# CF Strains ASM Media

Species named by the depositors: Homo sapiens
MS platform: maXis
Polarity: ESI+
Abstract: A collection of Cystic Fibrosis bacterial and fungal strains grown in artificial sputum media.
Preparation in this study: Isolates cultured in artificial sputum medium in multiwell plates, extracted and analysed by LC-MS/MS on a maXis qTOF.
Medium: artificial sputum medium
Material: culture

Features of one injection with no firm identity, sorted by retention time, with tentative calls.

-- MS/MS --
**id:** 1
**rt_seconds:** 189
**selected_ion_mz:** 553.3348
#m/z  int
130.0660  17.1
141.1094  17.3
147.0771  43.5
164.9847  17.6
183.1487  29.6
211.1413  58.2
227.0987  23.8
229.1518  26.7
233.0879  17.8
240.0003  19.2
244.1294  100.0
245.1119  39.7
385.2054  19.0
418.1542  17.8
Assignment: Tentative composition C26H45N6O7+. Confidence 0.58.
Chance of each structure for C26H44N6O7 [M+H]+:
  0.20 CC(C)CC(N)C(=O)N1CCCC1C(=O)NC(C(=O)N1CCCC1C(=O)NC(CCC(N)=O)C(=O)O)C(C)C
  0.80 other
Assigned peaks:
  385.2054 = C17H29N4O6+
  244.1294 = C10H18N3O4+
  233.0879 = C7H13N4O5+
  227.0987 = C5H15N4O6+
  211.1413 = C6H19N4O4+
  183.1487 = C10H19N2O+
  147.0771 = C5H11N2O3+
  130.0660 = C9H8N+

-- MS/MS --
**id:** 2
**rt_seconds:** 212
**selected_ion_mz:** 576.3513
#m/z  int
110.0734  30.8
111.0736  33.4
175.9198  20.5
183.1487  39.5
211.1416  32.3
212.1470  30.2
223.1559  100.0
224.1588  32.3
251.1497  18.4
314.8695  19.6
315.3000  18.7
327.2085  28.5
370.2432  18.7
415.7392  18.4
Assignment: Tentative composition C28H46N7O6+. Confidence 0.50.
Chance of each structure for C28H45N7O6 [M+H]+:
  0.20 CC(C)CC(NC(=O)C1CCCN1C(=O)C(CC(C)C)NC(=O)C(N)Cc1cnc[nH]1)C(=O)N1CCCC1C(=O)O
  0.80 other
Assigned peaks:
  315.3000 = C18H39N2O2+
  211.1416 = C6H19N4O4+
  183.1487 = C10H19N2O+

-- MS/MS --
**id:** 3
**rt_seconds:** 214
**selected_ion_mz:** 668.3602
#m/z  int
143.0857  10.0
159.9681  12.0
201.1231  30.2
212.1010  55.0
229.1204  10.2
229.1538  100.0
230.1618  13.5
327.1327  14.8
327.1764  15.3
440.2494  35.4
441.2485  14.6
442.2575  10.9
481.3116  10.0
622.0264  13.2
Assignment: Ion C30H50N7O10+, likely [M+H]+ of C30H49N7O10; structure open. This scan alone may not settle the call. Confidence 0.88.
Assigned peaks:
  230.1618 = C9H20N5O2+
  229.1538 = C11H21N2O3+
  229.1204 = C11H13N6+
  201.1231 = C9H17N2O3+
  143.0857 = C11H11+

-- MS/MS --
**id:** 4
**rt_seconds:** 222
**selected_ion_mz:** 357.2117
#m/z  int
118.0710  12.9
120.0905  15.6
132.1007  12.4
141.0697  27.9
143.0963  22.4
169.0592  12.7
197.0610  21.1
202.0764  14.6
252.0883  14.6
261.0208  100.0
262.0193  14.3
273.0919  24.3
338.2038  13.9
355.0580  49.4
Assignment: Small ions: 141.0697 C11H9+.

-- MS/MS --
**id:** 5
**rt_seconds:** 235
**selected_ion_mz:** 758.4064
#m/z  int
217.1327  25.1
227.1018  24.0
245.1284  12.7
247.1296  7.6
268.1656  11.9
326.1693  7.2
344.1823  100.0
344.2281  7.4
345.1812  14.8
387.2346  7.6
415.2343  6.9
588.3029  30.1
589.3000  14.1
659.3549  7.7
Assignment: Ion C37H56N7O10+, likely [M+H]+ of C37H55N7O10; structure open. Likely class: Carboxylic acids and derivatives. Confidence 0.83.
Chance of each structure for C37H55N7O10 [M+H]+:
  0.22 CC(NC(=O)C(N)C(C)C)C(=O)N1CCCC1C(=O)NC(Cc1ccccc1)C(=O)N1CCCC1C(=O)NC(CCC(=O)O)C(=O)NC(C(=O)O)C(C)C (in silico)
  0.78 other
Assigned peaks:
  268.1656 = C13H22N3O3+
  245.1284 = C14H17N2O2+
  227.1018 = C10H15N2O4+
  217.1327 = C13H17N2O+

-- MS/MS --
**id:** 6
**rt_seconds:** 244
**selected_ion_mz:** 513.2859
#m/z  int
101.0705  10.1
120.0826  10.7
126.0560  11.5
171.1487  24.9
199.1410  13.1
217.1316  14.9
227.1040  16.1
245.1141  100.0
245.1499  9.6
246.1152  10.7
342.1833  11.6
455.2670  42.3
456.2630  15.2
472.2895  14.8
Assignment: Small ions: 126.0560 C6H8NO2+, 101.0705 C4H9N2O+.

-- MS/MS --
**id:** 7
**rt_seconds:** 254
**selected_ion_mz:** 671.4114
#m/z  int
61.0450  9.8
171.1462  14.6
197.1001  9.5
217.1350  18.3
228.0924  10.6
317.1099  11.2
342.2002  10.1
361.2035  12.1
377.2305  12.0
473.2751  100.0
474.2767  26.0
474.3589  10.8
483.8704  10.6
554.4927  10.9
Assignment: Tentative composition C35H55N6O7+. This scan alone may not settle the call. Confidence 0.67.
Assigned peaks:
  217.1350 = C13H17N2O+

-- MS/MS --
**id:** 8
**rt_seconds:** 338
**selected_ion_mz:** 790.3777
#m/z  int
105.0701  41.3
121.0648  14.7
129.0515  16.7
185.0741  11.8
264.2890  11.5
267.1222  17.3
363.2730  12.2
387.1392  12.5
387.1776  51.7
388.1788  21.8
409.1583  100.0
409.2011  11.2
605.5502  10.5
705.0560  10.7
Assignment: Tentative composition C44H56NO12+. Another ion of the same compound would help confirm this. Confidence 0.58.
Assigned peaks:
  409.2011 = C25H29O5+
  409.1583 = C31H21O+
  387.1392 = C28H19O2+
  363.2730 = C19H39O6+
  267.1222 = C14H19O5+
  121.0648 = C8H9O+
  105.0701 = C8H9+

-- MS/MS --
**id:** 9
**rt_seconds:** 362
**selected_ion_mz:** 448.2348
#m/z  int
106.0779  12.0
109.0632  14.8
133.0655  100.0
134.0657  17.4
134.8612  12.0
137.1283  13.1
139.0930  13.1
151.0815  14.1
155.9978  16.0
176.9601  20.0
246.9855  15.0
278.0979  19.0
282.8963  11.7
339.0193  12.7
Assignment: Tentative composition C24H34NO7+. This scan alone may not settle the call. Much of the strong signal is not assigned to this ion.

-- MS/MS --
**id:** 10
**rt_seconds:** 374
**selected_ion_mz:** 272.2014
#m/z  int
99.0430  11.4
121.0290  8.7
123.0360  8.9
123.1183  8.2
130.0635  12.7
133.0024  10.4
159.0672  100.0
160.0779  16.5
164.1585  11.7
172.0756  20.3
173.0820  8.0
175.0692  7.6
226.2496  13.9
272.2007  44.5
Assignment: [M+H]+ of C18H25NO; best candidate, uncertain: 2-Nonylquinolin-4(1h)-One, CCCCCCCCCc1cc(=O)c2ccccc2[nH]1. Likely class: Quinolines and derivatives. Confidence 0.54.
Chance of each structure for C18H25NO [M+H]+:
  0.54 2-Nonylquinolin-4(1h)-One, CCCCCCCCCc1cc(=O)c2ccccc2[nH]1
  0.46 other
Assigned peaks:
  272.2007 = C18H26NO+ precursor
  172.0756 = C11H10NO+

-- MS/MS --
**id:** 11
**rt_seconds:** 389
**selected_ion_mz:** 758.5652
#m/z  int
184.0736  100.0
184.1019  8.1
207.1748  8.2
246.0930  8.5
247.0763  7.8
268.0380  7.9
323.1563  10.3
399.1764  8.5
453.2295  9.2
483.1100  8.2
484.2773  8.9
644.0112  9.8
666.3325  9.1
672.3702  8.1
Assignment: Tentative composition C42H81NO8P+. Confidence 0.59.
Assigned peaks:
  247.0763 = C17H11O2+
  246.0930 = C17H12NO+
  207.1748 = C14H23O+
  184.0736 = C5H15NO4P+

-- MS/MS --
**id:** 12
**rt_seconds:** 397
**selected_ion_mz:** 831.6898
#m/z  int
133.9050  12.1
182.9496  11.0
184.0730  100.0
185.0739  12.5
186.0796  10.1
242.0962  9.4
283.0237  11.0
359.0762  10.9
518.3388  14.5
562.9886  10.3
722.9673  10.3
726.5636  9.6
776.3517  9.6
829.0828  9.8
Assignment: Tentative composition C47H96N2O7P+. This scan alone may not settle the call. Confidence 0.71.
Assigned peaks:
  184.0730 = C5H15NO4P+

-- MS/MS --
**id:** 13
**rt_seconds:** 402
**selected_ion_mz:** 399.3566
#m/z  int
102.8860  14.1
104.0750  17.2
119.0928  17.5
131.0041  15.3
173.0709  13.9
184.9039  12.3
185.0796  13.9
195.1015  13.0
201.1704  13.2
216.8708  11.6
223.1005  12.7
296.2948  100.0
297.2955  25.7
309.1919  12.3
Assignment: Tentative composition C23H47N2O3+.

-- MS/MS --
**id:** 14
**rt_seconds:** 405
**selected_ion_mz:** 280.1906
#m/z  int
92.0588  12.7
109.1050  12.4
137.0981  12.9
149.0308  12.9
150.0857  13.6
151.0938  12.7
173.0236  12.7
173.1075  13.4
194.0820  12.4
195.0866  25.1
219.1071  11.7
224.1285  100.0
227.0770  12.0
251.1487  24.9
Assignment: The ion is C16H26NO3+. Much of the strong signal is not assigned to this ion.

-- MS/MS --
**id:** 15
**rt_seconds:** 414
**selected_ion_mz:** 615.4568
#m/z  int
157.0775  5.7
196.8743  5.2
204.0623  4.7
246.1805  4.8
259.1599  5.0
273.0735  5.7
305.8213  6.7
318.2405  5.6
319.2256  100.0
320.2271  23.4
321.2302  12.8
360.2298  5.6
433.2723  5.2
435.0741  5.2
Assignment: Tentative composition C36H64NaO6+. This scan alone may not settle the call. Confidence 0.84.

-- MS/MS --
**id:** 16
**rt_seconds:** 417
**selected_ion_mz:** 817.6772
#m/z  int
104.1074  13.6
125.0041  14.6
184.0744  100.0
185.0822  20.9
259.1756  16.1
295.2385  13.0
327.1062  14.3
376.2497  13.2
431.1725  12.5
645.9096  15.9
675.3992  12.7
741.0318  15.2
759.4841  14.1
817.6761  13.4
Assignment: Tentative composition C46H94N2O7P+.

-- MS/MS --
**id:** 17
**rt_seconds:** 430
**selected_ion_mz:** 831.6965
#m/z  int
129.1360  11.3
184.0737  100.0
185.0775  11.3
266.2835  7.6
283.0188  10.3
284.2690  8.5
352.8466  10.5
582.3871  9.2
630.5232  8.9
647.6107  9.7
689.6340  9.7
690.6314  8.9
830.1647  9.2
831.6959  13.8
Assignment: Probably SM 42:1;O3, C47H95N2O7P, as [M+H]+. Confidence 0.75.
Assigned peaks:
  831.6959 = C47H96N2O7P+ precursor
  630.5232 = C36H73NO5P+
  266.2835 = C18H36N+
  184.0737 = C5H15NO4P+

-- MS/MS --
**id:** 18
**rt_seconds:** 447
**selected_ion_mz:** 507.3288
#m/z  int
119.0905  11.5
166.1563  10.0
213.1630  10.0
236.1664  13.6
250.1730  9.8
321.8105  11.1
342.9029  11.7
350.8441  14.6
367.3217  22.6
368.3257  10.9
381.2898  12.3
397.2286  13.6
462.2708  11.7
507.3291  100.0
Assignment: Tentative composition C27H48NaO7+. Another ion of the same compound would help confirm this.

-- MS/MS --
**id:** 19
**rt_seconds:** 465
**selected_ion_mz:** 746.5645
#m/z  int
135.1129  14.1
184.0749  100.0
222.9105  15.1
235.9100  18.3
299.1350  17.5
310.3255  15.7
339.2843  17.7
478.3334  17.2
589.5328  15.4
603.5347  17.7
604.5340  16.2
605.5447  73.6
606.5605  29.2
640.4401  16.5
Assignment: Tentative composition C41H81NO8P+. Confidence 0.58.
Assigned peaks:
  606.5605 = C35H77NO4P+
  603.5347 = C39H71O4+
  589.5328 = C35H74O4P+
  478.3334 = C24H49NO6P+

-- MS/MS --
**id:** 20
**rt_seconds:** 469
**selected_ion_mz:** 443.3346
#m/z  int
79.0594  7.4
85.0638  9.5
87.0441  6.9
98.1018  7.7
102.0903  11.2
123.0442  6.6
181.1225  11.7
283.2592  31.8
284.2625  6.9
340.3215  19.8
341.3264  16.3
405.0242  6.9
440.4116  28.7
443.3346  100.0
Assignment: Small ions: 87.0441 C4H7O2+.

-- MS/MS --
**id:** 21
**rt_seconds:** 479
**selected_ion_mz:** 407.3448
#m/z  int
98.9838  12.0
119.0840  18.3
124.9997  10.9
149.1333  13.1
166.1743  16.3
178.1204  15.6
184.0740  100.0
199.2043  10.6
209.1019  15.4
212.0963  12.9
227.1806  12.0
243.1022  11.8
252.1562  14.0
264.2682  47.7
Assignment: Small ions: 149.1333 C11H17+.

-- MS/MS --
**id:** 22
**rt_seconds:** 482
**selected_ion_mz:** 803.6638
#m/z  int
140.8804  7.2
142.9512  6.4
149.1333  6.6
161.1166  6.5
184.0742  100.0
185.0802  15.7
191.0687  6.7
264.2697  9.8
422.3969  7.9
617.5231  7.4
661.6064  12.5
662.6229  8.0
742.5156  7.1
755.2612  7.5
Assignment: Tentative composition C45H92N2O7P+. Confidence 0.81.
Assigned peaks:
  662.6229 = C39H85NO4P+
  422.3969 = C27H52NO2+
  264.2697 = C18H34N+
  191.0687 = C11H11O3+
  161.1166 = C8H17O3+
  149.1333 = C11H17+

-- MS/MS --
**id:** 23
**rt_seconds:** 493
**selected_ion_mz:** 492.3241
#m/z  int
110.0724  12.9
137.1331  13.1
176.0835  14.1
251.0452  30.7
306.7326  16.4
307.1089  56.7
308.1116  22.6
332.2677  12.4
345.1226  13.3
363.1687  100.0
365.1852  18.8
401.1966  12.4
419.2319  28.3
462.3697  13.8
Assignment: Tentative composition C30H42N3O3+. Confidence 0.52.
Assigned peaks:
  419.2319 = C26H31N2O3+ (C4H11N lost)
  365.1852 = C22H25N2O3+
  363.1687 = C22H23N2O3+
  332.2677 = C20H34N3O+
  307.1089 = C18H15N2O3+
  137.1331 = C10H17+

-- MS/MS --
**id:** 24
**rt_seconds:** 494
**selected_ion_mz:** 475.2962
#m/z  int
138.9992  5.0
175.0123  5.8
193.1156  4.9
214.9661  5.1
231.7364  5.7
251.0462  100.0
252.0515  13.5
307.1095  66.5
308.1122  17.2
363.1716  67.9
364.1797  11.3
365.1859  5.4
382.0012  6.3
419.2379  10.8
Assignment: [M+H]+ of C28H43O4P; best candidate, uncertain: bis(2,4-ditert-butylphenyl) hydrogen phosphate, CC(C)(C)c1ccc(OP(=O)(O)Oc2ccc(C(C)(C)C)cc2C(C)(C)C)c(C(C)(C)C)c1. Likely class: Organic phosphoric acids and derivatives. Confidence 0.67.
Chance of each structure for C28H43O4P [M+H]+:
  0.67 bis(2,4-ditert-butylphenyl) hydrogen phosphate, CC(C)(C)c1ccc(OP(=O)(O)Oc2ccc(C(C)(C)C)cc2C(C)(C)C)c(C(C)(C)C)c1
  0.33 other
Assigned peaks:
  419.2379 = C24H36O4P+ (C4H8 lost)
  363.1716 = C20H28O4P+
  307.1095 = C16H20O4P+
  251.0462 = C12H12O4P+

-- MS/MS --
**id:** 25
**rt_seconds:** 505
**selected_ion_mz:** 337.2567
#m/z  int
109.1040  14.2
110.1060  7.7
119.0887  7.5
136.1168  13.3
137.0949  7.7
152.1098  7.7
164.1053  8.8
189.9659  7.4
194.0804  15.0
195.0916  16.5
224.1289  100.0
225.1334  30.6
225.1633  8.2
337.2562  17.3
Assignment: Tentative composition C20H34NO3+. The selected precursor is its M+1 isotope peak. Confidence 0.60.

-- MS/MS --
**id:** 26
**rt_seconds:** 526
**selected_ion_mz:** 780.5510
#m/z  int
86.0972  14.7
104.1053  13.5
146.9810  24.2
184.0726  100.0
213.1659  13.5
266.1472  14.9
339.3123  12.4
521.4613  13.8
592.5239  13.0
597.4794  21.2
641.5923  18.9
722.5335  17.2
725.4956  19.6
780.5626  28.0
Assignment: Ion C44H79NO8P+, likely [M+H-H2O]+ of C44H80NO9P; structure open. Confidence 0.75.
Assigned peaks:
  780.5626 = C44H79NO8P+ precursor
  641.5923 = C43H77O3+
  184.0726 = C5H15NO4P+
  86.0972 = C5H12N+

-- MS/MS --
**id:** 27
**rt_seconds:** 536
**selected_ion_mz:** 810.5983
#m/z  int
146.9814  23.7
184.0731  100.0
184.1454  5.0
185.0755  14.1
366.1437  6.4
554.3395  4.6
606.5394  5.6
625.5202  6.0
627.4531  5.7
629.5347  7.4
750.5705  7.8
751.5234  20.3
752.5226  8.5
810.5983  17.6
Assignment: Probably PC 38:4, C46H84NO8P, as [M+H]+. Confidence 0.82.
Assigned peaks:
  810.5983 = C46H85NO8P+ precursor
  752.5226 = C42H75NO8P+ (C4H10 lost)
  751.5234 = C43H76O8P+ (C3H9N lost)
  184.0731 = C5H15NO4P+

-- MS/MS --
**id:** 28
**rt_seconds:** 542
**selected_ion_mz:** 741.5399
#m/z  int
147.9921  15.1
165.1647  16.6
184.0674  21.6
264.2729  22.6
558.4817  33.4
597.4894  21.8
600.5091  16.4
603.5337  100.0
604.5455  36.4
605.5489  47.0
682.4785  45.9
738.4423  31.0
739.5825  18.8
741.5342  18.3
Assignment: Small ions: 165.1647 C12H21+.

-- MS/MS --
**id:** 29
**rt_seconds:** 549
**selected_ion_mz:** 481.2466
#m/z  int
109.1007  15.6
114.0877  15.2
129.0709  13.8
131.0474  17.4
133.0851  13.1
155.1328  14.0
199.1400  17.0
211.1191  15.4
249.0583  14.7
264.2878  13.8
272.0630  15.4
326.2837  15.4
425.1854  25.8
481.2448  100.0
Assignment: Precursor loses C4H8 to 425.1854. Small ions: 129.0709 C10H9+.
